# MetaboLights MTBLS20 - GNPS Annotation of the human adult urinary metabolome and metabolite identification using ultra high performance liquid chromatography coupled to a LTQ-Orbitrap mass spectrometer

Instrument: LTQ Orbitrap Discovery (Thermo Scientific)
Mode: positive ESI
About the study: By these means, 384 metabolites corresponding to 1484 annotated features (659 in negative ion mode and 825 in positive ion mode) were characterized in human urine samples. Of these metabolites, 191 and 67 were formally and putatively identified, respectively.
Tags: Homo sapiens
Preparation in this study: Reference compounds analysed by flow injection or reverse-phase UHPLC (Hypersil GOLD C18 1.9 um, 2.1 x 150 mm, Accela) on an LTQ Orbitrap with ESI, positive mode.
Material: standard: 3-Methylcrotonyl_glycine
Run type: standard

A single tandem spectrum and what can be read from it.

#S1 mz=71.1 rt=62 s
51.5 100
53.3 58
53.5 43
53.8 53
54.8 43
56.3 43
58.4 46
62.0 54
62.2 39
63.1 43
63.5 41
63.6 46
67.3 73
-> Best ion formula, uncertain: C3H7N2+. This spectrum alone may not be enough to confirm it.
